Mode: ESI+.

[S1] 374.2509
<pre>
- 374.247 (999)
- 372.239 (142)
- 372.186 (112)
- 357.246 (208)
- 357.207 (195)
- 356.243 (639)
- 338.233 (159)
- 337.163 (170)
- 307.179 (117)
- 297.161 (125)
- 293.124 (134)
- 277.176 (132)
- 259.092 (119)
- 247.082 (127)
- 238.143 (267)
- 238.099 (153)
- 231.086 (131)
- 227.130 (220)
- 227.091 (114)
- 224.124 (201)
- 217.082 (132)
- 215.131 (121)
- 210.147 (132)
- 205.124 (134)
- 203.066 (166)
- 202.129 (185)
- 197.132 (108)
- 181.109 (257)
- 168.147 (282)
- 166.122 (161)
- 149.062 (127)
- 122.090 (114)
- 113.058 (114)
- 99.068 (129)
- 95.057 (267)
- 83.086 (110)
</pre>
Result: Precursor loses H2O to 356.243, 2 H2O to 338.233. By mass alone: 83.086 C6H11+. No confident formula. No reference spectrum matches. Retention time: 228 s.

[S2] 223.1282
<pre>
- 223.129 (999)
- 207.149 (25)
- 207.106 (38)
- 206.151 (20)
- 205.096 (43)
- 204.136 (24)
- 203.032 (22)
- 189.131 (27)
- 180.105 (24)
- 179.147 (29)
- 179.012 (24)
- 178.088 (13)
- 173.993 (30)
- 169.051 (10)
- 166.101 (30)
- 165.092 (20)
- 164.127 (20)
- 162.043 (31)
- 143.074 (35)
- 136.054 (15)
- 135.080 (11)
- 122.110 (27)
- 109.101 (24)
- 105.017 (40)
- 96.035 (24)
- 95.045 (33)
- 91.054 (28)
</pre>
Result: By mass alone: 164.127 C7H18NO3+, 105.017 C3H5O4+. No confident formula. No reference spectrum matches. Retention time: 180 s.

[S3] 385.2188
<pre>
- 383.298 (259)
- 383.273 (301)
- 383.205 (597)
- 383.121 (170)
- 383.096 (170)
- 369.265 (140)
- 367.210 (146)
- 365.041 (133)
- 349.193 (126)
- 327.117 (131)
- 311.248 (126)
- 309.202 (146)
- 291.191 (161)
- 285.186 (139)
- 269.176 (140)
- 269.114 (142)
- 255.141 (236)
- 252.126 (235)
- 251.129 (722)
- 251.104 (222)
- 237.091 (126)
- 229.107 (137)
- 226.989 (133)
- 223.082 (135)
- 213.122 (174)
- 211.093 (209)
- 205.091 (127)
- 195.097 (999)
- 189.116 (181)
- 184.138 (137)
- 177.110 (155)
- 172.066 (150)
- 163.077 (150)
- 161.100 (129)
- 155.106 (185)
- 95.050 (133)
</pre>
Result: Precursor loses H2O to 367.210. No confident formula. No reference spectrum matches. Retention time: 266 s.

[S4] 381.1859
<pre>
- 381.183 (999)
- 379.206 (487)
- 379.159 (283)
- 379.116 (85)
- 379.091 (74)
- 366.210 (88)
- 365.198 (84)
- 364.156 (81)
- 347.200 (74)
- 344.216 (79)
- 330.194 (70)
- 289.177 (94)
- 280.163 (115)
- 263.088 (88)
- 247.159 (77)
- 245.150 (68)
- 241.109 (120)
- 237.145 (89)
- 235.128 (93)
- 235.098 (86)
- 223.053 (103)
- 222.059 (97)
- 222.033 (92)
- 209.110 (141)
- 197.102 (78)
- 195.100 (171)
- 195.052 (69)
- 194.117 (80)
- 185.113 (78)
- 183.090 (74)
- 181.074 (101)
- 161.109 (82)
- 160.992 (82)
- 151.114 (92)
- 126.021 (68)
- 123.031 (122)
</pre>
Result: Precursor loses H2S to 347.200, C6H10O4 to 235.128. No confident formula. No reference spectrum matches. Retention time: 227 s.

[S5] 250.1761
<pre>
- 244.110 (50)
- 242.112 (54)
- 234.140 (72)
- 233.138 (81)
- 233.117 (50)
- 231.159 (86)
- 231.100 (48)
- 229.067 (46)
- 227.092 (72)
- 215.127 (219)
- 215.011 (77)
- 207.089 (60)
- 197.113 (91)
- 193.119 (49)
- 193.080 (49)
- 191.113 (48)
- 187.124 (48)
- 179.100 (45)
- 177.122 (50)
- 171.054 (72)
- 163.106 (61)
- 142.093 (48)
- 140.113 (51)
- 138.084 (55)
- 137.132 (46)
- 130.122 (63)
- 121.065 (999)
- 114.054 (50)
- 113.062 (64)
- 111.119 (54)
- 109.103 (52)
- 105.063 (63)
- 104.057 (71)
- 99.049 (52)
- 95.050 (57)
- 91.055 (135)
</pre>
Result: No confident formula. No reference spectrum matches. Retention time: 183 s.

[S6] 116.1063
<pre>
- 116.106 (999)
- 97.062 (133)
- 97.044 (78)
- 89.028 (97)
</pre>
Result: Tentative composition C6H14NO+. Retention time: 111 s.

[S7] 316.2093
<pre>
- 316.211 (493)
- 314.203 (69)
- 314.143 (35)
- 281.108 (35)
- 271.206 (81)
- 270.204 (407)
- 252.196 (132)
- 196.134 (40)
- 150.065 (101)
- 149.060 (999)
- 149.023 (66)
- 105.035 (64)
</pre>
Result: Tentative composition C16H30NO5+. Retention time: 179 s.
Assigned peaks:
m/z 105.035 C7H5O+
m/z 149.023 C8H5O3+
m/z 149.060 C9H9O2+
m/z 196.134 C11H18NO2+
m/z 252.196 C15H26NO2+ loss of CH2O2 + H2O
m/z 270.204 C15H28NO3+ loss of CH2O2
m/z 316.211 precursor

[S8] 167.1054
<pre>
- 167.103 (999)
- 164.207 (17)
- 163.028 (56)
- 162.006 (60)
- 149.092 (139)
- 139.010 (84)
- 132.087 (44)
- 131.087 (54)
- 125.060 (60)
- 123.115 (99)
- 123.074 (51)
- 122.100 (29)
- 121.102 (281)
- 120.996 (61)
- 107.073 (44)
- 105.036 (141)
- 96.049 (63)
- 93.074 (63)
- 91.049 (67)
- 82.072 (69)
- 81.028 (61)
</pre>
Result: Precursor loses CO2 to 123.115. No confident formula. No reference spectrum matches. Retention time: 201 s.

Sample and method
Source: Homo sapiens
Acquired on: maXis
Preparation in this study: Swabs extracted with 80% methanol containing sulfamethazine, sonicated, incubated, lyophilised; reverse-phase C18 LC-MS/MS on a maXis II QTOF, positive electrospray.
Treatment: decomposition of donor body outdoors
Method: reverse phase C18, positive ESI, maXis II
Clinical group: deceased
Material: skin swab
Extract: 80% methanol
Dataset: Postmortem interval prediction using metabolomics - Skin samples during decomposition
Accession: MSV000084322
